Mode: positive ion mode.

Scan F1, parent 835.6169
MZ=184.0735; ab=14.76; annotation=C5H15NO4P+
MZ=492.4719; ab=1.39
MZ=651.5325; ab=1.98
MZ=690.6501; ab=1.28
MZ=780.5540; ab=2.02
MZ=835.6154; ab=100.00; annotation=precursor
Tentatively the lipid PC 36:2;O2 (C44H84NO10P, [M+NH4]+). Estimated probability 0.64. Observed at 571 s.

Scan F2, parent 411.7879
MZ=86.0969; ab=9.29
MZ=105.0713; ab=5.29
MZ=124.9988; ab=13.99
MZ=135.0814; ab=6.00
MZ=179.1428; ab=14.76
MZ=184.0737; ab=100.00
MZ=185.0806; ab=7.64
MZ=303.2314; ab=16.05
Low-mass fragments fit 135.0814 C9H11O+, 86.0969 C5H12N+. No formula scored well. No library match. Observed at 558 s.

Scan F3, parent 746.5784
MZ=259.2423; ab=21.89; annotation=C19H31+
MZ=272.2585; ab=22.45; annotation=C16H34NO2+
MZ=276.2682; ab=35.08; annotation=C19H34N+
MZ=277.2530; ab=18.84; annotation=C19H33O+
MZ=294.2794; ab=41.31; annotation=C19H36NO+
MZ=548.5043; ab=29.54; annotation=C35H66NO3+ (C6H14O7 lost)
MZ=566.5146; ab=50.05; annotation=C35H68NO4+ (C6H12O6 lost)
MZ=567.5187; ab=19.97
MZ=603.5349; ab=100.00; annotation=C39H71O4+ (C2H9NO6 lost)
MZ=604.5386; ab=40.72
Ion C41H80NO10+, likely [M+H]+ of C41H79NO10; structure open. A better scan would help confirm this. Estimated probability 0.92. Observed at 561 s.

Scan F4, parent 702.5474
MZ=184.0736; ab=19.76; annotation=C5H15NO4P+
MZ=238.2527; ab=12.22; annotation=C16H32N+
MZ=250.2530; ab=66.21; annotation=C17H32N+
MZ=251.2555; ab=11.79
MZ=264.2680; ab=26.54; annotation=C18H34N+
MZ=339.2895; ab=100.00; annotation=C21H39O3+
MZ=340.2931; ab=20.39
MZ=364.2652; ab=12.55; annotation=C25H34NO+
MZ=504.4784; ab=34.03; annotation=C33H62NO2+ (C6H15O5P lost)
MZ=522.4857; ab=13.56; annotation=C33H64NO3+ (C6H13O4P lost)
Ion formula C39H77NO7P+; adduct and structure open. A better scan would help confirm this. Estimated probability 0.93. Observed at 600 s.

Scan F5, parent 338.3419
MZ=83.0866; ab=73.58; annotation=C6H11+
MZ=95.0864; ab=60.64; annotation=C7H11+
MZ=97.1014; ab=86.18; annotation=C7H13+
MZ=100.0748; ab=57.42; annotation=C5H10NO+
MZ=111.0798; ab=58.89; annotation=C7H11O+
MZ=114.0910; ab=55.18; annotation=C6H12NO+
MZ=121.1006; ab=69.04; annotation=C9H13+
MZ=135.1157; ab=100.00; annotation=C10H15+
MZ=149.1309; ab=51.95; annotation=C11H17+ (C11H27NO lost)
MZ=338.3421; ab=84.86; annotation=precursor
Ion C22H44NO+, likely [M+H]+ of C22H43NO; structure open. Class: Fatty Acyls. Estimated probability 0.96. Observed at 584 s.

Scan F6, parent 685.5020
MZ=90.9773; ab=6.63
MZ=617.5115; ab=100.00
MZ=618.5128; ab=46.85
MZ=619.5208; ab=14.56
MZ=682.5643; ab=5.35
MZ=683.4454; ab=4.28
Tentative formulas, best first: C46H69O2S+ 0.09. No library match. Observed at 758 s.

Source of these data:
Source given for the study: food metagenome
Mass spectrometer: maXis
Preparation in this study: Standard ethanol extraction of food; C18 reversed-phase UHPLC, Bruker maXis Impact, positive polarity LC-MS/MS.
Sample metadata: material: Vegetable_curry; method: C18 RP-UHPLC, maXis Impact, positive LC-MS/MS; extract: ethanol
Data set: GFOP - Food - Plate13 complex
Tags: Global FoodOmics, GFOP, food, complex foods, metabolome, microbiome
